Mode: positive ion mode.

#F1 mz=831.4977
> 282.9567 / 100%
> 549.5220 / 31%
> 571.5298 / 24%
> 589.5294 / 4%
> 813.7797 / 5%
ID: The ion is C41H77NaO13P+. This scan alone may not settle the call. Retention time: 2553 s.

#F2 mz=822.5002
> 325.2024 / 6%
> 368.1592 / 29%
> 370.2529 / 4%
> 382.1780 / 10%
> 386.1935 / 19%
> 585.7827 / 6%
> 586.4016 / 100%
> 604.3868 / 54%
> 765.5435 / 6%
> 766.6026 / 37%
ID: Ion formula probably C44H72NO13+. This scan alone may not settle the call. Retention time: 2556 s.

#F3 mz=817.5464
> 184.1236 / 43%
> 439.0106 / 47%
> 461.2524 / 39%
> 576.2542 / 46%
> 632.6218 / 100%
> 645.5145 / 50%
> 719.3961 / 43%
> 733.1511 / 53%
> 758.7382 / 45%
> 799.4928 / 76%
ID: Ion formula probably C46H78N2O8P+. This scan alone may not settle the call. Retention time: 2557 s.

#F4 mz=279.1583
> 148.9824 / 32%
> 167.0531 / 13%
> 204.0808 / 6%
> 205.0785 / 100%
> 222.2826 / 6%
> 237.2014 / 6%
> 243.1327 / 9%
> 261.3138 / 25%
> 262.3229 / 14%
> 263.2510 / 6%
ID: The ion is C16H23O4+. This scan alone may not settle the call. Retention time: 2560 s.

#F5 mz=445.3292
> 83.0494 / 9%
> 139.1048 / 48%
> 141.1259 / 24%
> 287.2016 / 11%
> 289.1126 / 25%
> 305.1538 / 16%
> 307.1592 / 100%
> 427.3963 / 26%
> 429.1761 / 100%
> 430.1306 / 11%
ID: Ion formula probably C28H45O4+. This scan alone may not settle the call. Much of the strong signal is not assigned to this ion. Retention time: 2562 s.

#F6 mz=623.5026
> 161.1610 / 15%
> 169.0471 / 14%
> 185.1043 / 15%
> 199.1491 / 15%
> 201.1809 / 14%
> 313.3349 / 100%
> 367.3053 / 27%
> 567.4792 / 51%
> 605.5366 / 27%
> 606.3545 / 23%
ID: The ion is C41H67O4+. This scan alone may not settle the call. Retention time: 2575 s.

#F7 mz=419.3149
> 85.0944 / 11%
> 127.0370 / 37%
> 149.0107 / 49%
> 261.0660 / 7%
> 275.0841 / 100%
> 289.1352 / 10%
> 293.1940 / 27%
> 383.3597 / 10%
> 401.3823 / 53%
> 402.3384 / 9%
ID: The ion is C26H43O4+. This scan alone may not settle the call. Much of the strong signal is not assigned to this ion. Retention time: 2579 s.

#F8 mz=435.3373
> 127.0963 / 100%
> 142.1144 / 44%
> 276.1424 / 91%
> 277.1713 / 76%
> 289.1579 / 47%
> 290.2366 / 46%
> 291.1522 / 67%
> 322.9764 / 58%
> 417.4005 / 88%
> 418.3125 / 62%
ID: Mass differences fit NH3 to 418.3125. No formula scored well. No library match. Retention time: 2591 s.

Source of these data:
Sample origin: Homo sapiens
Mass spectrometer: LTQ Orbitrap Velos
Treatment: icMERS-CoV infection
Time: 7 hours
Method: lipidomics, positive mode
Material: Calu-3 2B4 cells
Dataset: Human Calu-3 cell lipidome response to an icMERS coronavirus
